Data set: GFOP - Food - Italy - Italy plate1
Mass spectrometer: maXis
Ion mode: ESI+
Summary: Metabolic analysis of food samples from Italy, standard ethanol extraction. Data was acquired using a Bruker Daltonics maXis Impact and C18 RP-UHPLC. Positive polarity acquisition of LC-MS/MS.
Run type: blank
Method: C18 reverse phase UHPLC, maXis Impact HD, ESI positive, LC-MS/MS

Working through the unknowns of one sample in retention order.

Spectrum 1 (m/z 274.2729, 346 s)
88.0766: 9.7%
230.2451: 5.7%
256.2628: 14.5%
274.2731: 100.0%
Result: C16H36NO2+; most likely C16H35NO2 as [M+H]+. No structure assigned.
Chance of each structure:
  Lauryldiethanolamine, CCCCCCCCCCCCN(CCO)CCO as [M+H]+ (0.34)
  Palmitic acid, CCCCCCCCCCCCCCCC(=O)O as [M+NH4]+ (0.05)
  not listed (0.61)
Assigned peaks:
  88.0766 C4H10NO+
  256.2628 C16H34NO+
  274.2731 C16H36NO2+ precursor

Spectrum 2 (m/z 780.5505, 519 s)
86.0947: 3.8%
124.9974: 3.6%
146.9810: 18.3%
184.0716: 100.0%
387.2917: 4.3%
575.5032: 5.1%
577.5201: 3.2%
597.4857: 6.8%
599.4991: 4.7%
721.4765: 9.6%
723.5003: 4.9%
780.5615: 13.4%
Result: Ion formula probably C42H80NNaO8P+.
Assigned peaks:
  146.9810 C2H5NaO4P+
  721.4765 C39H71NaO8P+

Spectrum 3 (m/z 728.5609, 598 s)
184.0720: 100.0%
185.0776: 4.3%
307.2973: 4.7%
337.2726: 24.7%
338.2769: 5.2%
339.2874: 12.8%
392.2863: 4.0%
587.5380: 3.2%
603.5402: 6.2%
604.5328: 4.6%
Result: Ion formula probably C41H79NO7P+. This scan alone may not settle the call.
Assigned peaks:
  184.0720 C5H15NO4P+
  307.2973 C21H39O+
  337.2726 C21H37O3+
  339.2874 C21H39O3+

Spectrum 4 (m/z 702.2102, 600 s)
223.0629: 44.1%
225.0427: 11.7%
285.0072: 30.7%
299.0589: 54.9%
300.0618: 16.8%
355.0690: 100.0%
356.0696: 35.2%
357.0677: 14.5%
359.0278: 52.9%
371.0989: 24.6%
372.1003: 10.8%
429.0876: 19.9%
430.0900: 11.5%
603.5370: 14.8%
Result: Reads as siloxane background ion.

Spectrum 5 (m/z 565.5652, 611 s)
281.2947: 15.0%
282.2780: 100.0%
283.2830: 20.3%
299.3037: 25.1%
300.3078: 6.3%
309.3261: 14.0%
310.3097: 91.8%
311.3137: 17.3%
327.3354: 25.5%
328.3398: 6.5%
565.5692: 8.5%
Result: [M+H]+ of C36H72N2O2; a weak lead is N-[2-(hexadecanoylamino)ethyl]octadecanamide, CCCCCCCCCCCCCCCCCC(=O)NCCNC(=O)CCCCCCCCCCCCCCC or something close to it.
Chance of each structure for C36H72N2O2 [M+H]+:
  N-[2-(hexadecanoylamino)ethyl]octadecanamide, CCCCCCCCCCCCCCCCCC(=O)NCCNC(=O)CCCCCCCCCCCCCCC (0.43)
  not listed (0.57)
Assigned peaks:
  281.2947 C18H37N2+
  282.2780 C18H36NO+
  299.3037 C18H39N2O+
  309.3261 C20H41N2+
  310.3097 C20H40NO+
  327.3354 C20H43N2O+
  565.5692 C36H73N2O2+ precursor

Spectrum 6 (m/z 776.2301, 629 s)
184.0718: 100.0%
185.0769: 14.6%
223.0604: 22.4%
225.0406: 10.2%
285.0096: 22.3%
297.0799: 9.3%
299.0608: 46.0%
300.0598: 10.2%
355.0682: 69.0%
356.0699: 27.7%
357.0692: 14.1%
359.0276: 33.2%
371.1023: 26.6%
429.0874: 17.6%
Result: Reads as siloxane background ion.

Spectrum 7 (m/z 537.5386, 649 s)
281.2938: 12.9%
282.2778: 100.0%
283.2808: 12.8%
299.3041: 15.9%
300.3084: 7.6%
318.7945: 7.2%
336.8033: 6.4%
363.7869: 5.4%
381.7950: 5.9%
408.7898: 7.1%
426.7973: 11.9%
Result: [M+H]+ of C34H68N2O2; a weak lead is N-[2-(hexadecanoylamino)ethyl]hexadecanamide, CCCCCCCCCCCCCCCC(=O)NCCNC(=O)CCCCCCCCCCCCCCC or something close to it. Class: Fatty Acyls.
Chance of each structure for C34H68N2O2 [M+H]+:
  N-[2-(hexadecanoylamino)ethyl]hexadecanamide, CCCCCCCCCCCCCCCC(=O)NCCNC(=O)CCCCCCCCCCCCCCC (0.66)
  not listed (0.34)
Assigned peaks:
  281.2938 C18H37N2+
  282.2778 C18H36NO+
  299.3041 C18H39N2O+

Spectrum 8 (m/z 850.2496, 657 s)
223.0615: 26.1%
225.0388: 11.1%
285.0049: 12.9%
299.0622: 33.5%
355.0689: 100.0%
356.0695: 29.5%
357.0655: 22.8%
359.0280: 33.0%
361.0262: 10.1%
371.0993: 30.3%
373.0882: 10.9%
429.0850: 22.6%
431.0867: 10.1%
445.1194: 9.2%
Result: Reads as siloxane background ion.

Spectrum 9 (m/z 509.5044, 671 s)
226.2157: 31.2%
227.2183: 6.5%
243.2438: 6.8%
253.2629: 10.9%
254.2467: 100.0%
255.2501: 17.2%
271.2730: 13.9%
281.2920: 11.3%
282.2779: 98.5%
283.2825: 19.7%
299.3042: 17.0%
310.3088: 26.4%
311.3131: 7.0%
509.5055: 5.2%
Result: [M+H]+ of C32H64N2O2; a weak lead is N-[2-(tetradecanoylamino)ethyl]hexadecanamide, CCCCCCCCCCCCCCCC(=O)NCCNC(=O)CCCCCCCCCCCCC or something close to it. Class: Fatty Acyls.
Chance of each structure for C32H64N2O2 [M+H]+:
  N-[2-(tetradecanoylamino)ethyl]hexadecanamide, CCCCCCCCCCCCCCCC(=O)NCCNC(=O)CCCCCCCCCCCCC (0.50)
  not listed (0.50)
Assigned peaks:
  226.2157 C14H28NO+
  243.2438 C14H31N2O+
  253.2629 C16H33N2+
  254.2467 C16H32NO+
  271.2730 C16H35N2O+
  281.2920 C18H37N2+
  282.2779 C18H36NO+
  299.3042 C18H39N2O+
  310.3088 C20H40NO+
  509.5055 C32H65N2O2+ precursor

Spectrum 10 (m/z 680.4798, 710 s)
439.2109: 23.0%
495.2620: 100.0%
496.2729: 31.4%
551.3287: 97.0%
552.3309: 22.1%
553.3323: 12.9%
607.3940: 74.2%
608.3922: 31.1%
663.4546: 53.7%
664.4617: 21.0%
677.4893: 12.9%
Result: [M+NH4]+ of C42H63O4P, probably Tris(2,4-di-tert-butylphenyl)phosphate, CC(C)(C)c1ccc(OP(=O)(Oc2ccc(C(C)(C)C)cc2C(C)(C)C)Oc2ccc(C(C)(C)C)cc2C(C)(C)C)c(C(C)(C)C)c1.
Chance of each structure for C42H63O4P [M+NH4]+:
  Tris(2,4-di-tert-butylphenyl)phosphate, CC(C)(C)c1ccc(OP(=O)(Oc2ccc(C(C)(C)C)cc2C(C)(C)C)Oc2ccc(C(C)(C)C)cc2C(C)(C)C)c(C(C)(C)C)c1 (0.79)
  not listed (0.21)
Assigned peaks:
  495.2620 C30H40O4P+
  496.2729 C30H41O4P+•
  551.3287 C34H48O4P+
  608.3922 C38H57O4P+•
  663.4546 C42H64O4P+
  664.4617 C42H65O4P+•

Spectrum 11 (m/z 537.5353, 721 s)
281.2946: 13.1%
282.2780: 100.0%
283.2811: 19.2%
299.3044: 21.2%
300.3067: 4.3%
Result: [M+H]+ of C34H68N2O2; a weak lead is N-[2-(hexadecanoylamino)ethyl]hexadecanamide, CCCCCCCCCCCCCCCC(=O)NCCNC(=O)CCCCCCCCCCCCCCC or something close to it. Class: Fatty Acyls.
Chance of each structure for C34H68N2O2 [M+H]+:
  N-[2-(hexadecanoylamino)ethyl]hexadecanamide, CCCCCCCCCCCCCCCC(=O)NCCNC(=O)CCCCCCCCCCCCCCC (0.68)
  not listed (0.32)
Assigned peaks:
  281.2946 C18H37N2+
  282.2780 C18H36NO+
  299.3044 C18H39N2O+

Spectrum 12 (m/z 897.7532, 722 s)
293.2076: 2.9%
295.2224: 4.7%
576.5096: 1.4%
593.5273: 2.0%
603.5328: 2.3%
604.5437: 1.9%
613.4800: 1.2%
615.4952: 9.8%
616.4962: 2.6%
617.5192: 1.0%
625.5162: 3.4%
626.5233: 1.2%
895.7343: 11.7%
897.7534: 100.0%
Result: The ion is C55H102NaO7+. Class: Glycerolipids. This scan alone may not settle the call.
Assigned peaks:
  293.2076 C16H30NaO3+
  295.2224 C16H32NaO3+
  593.5273 C39H70NaO2+
  604.5437 C39H72O4+•
  613.4800 C37H66NaO5+
  625.5162 C39H70NaO4+
  626.5233 C39H71NaO4+•
  897.7534 C55H102NaO7+ precursor

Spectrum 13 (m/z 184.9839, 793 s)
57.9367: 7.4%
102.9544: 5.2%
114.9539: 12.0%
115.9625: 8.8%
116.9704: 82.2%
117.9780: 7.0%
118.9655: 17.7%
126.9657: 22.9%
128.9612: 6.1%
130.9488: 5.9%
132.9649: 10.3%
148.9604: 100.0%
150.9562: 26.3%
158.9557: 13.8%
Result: Reads as inorganic or metal-containing ion.

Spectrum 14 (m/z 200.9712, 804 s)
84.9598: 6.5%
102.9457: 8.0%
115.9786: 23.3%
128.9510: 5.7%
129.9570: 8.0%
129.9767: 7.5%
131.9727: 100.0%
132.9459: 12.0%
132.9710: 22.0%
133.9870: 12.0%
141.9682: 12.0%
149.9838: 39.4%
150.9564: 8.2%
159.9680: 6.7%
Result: Reads as inorganic or metal-containing ion.

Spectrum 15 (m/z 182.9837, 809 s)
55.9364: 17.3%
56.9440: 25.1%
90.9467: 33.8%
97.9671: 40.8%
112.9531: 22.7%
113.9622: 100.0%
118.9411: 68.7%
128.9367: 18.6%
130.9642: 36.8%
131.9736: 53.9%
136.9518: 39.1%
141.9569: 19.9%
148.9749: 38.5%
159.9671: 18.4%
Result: Reads as inorganic or metal-containing ion.
